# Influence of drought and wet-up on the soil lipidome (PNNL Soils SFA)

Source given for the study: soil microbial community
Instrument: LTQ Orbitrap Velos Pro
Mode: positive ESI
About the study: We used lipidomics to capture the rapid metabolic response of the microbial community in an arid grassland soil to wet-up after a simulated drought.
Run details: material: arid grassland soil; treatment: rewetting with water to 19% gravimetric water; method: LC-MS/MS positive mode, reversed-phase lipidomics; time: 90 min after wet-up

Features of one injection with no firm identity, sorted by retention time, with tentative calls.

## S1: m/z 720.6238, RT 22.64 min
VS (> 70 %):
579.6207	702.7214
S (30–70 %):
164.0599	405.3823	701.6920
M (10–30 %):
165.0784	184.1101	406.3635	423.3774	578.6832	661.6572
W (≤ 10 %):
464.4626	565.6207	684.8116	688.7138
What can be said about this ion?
Ion formula probably C41H87NO6P+. A better scan would help confirm this.

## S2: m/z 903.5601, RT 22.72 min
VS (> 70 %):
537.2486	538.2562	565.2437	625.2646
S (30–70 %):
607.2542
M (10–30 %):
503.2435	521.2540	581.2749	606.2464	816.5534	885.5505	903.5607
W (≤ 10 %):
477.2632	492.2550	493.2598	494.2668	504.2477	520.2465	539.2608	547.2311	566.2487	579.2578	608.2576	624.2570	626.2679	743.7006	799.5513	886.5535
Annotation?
[M+H]+ of C55H74N4O7; a weak lead is C=Cc1c(C)c2cc3nc(c4c5nc(cc6[nH]c(cc1[nH]2)c(C)c6CC)C(C)=C5C(=O)OC4(O)C(=O)OC)C(CCC(=O)OCC=C(C)CCCC(C)CCCC(C)CCCC(C)C)C3C or something close to it. Likely class: Tetrapyrroles and derivatives. (p = 0.63).
Fragment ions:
903.5607 = C55H75N4O7+ (precursor)
885.5505 = C55H73N4O6+ (H2O lost)
816.5534 = C54H74NO5+ (CHN3O2 lost)
625.2646 = C35H37N4O7+
607.2542 = C35H35N4O6+
606.2464 = C37H36NO7+
581.2749 = C34H37N4O5+
565.2437 = C33H33N4O5+
547.2311 = C33H31N4O4+
538.2562 = C34H36NO5+
537.2486 = C32H33N4O4+
520.2465 = C34H34NO4+
Candidates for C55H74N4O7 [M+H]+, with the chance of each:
C=Cc1c(C)c2cc3nc(c4c5nc(cc6[nH]c(cc1[nH]2)c(C)c6CC)C(C)=C5C(=O)OC4(O)C(=O)OC)C(CCC(=O)OCC=C(C)CCCC(C)CCCC(C)CCCC(C)C)C3C: 63%
other: 37%

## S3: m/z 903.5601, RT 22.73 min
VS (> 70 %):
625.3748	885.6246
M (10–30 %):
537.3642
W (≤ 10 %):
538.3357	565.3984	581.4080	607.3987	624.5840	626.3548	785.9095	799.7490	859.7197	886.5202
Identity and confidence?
[M+H]+ of C55H74N4O7; a weak lead is C=Cc1c(C)c2cc3nc(c4c5nc(cc6[nH]c(cc1[nH]2)c(C)c6CC)C(C)=C5C(=O)OC4(O)C(=O)OC)C(CCC(=O)OCC=C(C)CCCC(C)CCCC(C)CCCC(C)C)C3C or something close to it. A better scan would help confirm this. (p = 0.57).
Fragment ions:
537.3642 = C28H49N4O6+
Candidates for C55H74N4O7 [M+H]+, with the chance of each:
C=Cc1c(C)c2cc3nc(c4c5nc(cc6[nH]c(cc1[nH]2)c(C)c6CC)C(C)=C5C(=O)OC4(O)C(=O)OC)C(CCC(=O)OCC=C(C)CCCC(C)CCCC(C)CCCC(C)C)C3C: 57%
other: 43%

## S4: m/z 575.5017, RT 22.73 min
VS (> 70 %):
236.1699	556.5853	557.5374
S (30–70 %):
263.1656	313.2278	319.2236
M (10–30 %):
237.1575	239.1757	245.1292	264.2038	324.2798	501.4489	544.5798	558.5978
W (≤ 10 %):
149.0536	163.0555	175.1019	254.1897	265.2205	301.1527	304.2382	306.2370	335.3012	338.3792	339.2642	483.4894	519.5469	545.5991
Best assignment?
The ion is C37H67O4+. A better scan would help confirm this. Some main peaks are unassigned, so the spectrum may be mixed.

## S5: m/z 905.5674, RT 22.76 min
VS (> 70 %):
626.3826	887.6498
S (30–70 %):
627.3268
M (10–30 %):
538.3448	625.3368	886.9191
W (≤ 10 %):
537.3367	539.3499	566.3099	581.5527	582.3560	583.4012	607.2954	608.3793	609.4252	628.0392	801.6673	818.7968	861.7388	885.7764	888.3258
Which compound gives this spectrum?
Ion formula probably C55H75N4O7+. What was isolated is the M+2 isotope of that ion. (p = 0.71)

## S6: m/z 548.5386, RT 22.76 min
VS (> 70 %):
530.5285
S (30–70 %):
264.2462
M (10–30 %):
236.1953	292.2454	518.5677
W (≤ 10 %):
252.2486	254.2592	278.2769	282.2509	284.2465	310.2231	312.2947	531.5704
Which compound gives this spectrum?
Likely inorganic or metal-containing ion. (p = 0.80)

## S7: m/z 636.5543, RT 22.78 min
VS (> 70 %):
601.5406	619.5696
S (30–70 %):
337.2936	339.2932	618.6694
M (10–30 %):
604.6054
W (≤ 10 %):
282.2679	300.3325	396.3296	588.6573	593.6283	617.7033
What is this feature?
Ion formula probably C39H74NO5+. A better scan would help confirm this. Some main peaks are unassigned, so the spectrum may be mixed.

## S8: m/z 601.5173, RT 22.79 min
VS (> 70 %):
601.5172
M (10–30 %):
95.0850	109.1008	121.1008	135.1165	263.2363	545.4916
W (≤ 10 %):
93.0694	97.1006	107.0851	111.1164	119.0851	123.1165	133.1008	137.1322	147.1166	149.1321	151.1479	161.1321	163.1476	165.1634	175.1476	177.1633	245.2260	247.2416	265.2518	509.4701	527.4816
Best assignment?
Ion formula probably C39H69O4+. (p = 0.85).
Fragment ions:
601.5172 = C39H69O4+ (precursor)
545.4916 = C36H65O3+ (C3H4O lost)
527.4816 = C36H63O2+ (C3H6O2 lost)
509.4701 = C36H61O+ (C3H8O3 lost)
265.2518 = C18H33O+
263.2363 = C18H31O+
247.2416 = C18H31+
245.2260 = C18H29+
177.1633 = C13H21+
175.1476 = C13H19+
165.1634 = C12H21+
163.1476 = C12H19+
161.1321 = C12H17+
151.1479 = C11H19+
149.1321 = C11H17+
147.1166 = C11H15+
137.1322 = C10H17+
135.1165 = C10H15+
133.1008 = C10H13+
123.1165 = C9H15+
121.1008 = C9H13+
119.0851 = C9H11+
111.1164 = C8H15+
109.1008 = C8H13+
107.0851 = C8H11+
97.1006 = C7H13+
95.0850 = C7H11+
93.0694 = C7H9+

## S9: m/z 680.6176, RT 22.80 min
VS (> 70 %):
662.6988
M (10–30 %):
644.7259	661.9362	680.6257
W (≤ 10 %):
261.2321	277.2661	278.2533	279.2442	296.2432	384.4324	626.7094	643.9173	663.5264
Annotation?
Likely inorganic or metal-containing ion. (p = 0.65)

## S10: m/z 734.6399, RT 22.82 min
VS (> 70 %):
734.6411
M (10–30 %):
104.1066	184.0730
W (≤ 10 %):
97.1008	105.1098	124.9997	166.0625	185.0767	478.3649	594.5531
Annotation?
Tentatively the lipid PC O-34:0 (C42H88NO6P, [M+H]+). (p = 0.57).
Fragment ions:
734.6411 = C42H89NO6P+ (precursor)
184.0730 = C5H15NO4P+
124.9997 = C2H6O4P+
104.1066 = C5H14NO+

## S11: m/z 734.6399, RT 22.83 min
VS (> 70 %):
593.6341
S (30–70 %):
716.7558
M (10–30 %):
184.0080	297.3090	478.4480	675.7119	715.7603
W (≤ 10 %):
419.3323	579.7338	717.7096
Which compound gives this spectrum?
Ion formula probably C42H89NO6P+. A better scan would help confirm this.

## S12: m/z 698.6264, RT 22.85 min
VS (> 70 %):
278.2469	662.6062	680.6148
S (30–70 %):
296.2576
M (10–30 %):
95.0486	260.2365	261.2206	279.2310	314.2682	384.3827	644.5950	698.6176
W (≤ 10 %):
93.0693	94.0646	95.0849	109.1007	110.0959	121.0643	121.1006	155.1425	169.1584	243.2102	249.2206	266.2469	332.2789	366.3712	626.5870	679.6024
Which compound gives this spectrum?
Ion C42H84NO6+, likely [M+H]+ of C42H83NO6; structure open. (p = 0.99).
Fragment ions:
680.6148 = C42H82NO5+ (H2O lost)
662.6062 = C42H80NO4+ (2 H2O lost)
644.5950 = C42H78NO3+ (3 H2O lost)
626.5870 = C42H76NO2+ (H8O4 lost)
384.3827 = C24H50NO2+
366.3712 = C24H48NO+
314.2682 = C18H36NO3+
296.2576 = C18H34NO2+
279.2310 = C18H31O2+
278.2469 = C18H32NO+
266.2469 = C17H32NO+
261.2206 = C18H29O+
260.2365 = C18H30N+
249.2206 = C17H29O+
243.2102 = C18H27+
169.1584 = C11H21O+
155.1425 = C10H19O+
121.1006 = C9H13+
121.0643 = C8H9O+
109.1007 = C8H13+
95.0849 = C7H11+
95.0486 = C6H7O+
94.0646 = C6H8N+
93.0693 = C7H9+

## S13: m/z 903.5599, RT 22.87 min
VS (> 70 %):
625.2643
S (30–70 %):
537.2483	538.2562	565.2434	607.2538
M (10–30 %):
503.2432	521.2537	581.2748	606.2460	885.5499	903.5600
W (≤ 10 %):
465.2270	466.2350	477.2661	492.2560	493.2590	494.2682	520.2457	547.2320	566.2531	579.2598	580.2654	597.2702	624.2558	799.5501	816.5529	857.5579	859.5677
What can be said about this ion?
[M+H]+ of C55H74N4O7; a weak lead is C=Cc1c(C)c2cc3nc(c4c5nc(cc6[nH]c(cc1[nH]2)c(C)c6CC)C(C)=C5C(=O)OC4(O)C(=O)OC)C(CCC(=O)OCC=C(C)CCCC(C)CCCC(C)CCCC(C)C)C3C or something close to it. Likely class: Tetrapyrroles and derivatives. (p = 0.63).
Fragment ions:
903.5600 = C55H75N4O7+ (precursor)
885.5499 = C55H73N4O6+ (H2O lost)
625.2643 = C35H37N4O7+
607.2538 = C35H35N4O6+
606.2460 = C37H36NO7+
581.2748 = C34H37N4O5+
565.2434 = C33H33N4O5+
547.2320 = C33H31N4O4+
538.2562 = C34H36NO5+
537.2483 = C32H33N4O4+
Candidates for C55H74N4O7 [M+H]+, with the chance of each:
C=Cc1c(C)c2cc3nc(c4c5nc(cc6[nH]c(cc1[nH]2)c(C)c6CC)C(C)=C5C(=O)OC4(O)C(=O)OC)C(CCC(=O)OCC=C(C)CCCC(C)CCCC(C)CCCC(C)C)C3C: 63%
other: 37%

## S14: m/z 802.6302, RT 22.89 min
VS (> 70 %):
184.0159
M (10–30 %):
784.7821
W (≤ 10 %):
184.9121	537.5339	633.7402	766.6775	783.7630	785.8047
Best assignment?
Ion formula probably C45H89NO8P+. A better scan would help confirm this. (p = 0.69).
Fragment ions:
184.0159 = C7H7NO3P+

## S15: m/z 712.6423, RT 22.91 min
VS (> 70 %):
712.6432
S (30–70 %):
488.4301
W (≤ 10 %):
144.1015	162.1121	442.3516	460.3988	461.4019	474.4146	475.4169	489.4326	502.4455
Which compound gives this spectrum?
Ion formula probably C43H86NO6+. (p = 0.52).
Fragment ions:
712.6432 = C43H86NO6+ (precursor)
488.4301 = C28H58NO5+
474.4146 = C27H56NO5+
460.3988 = C26H54NO5+

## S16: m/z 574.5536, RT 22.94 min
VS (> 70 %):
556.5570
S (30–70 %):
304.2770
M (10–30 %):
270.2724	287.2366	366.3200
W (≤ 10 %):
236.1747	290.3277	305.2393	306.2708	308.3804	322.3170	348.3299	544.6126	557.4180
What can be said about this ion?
The ion is C38H72NO2+. A better scan would help confirm this. Some main peaks are unassigned, so the spectrum may be mixed.

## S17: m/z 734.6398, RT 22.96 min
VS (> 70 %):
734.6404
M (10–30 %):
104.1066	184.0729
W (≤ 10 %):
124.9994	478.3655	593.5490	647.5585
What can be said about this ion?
Tentatively the lipid PC O-34:0 (C42H88NO6P, [M+H]+). (p = 0.57).
Fragment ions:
734.6404 = C42H89NO6P+ (precursor)
184.0729 = C5H15NO4P+
104.1066 = C5H14NO+

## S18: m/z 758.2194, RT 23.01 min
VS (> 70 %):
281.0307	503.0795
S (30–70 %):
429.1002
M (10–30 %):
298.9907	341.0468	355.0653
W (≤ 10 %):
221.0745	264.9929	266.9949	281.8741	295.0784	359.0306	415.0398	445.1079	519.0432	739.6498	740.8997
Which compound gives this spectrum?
Likely siloxane background ion. A better scan would help confirm this. (p = 0.93)

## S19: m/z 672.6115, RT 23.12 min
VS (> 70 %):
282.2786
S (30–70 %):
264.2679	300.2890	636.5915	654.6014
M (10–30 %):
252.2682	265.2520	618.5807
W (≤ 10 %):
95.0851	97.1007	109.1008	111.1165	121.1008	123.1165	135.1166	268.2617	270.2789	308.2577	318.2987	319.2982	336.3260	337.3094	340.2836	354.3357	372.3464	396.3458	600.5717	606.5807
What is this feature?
Tentatively the lipid Cer 40:0;O5 (C40H81NO6, [M+H]+). (p = 0.68).
Fragment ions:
654.6014 = C40H80NO5+ (H2O lost)
636.5915 = C40H78NO4+ (2 H2O lost)
618.5807 = C40H76NO3+ (3 H2O lost)
340.2836 = C20H38NO3+
337.3094 = C22H41O2+
336.3260 = C22H42NO+
318.2987 = C18H40NO3+
300.2890 = C18H38NO2+
282.2786 = C18H36NO+
265.2520 = C18H33O+
264.2679 = C18H34N+
252.2682 = C17H34N+
109.1008 = C8H13+
97.1007 = C7H13+
95.0851 = C7H11+
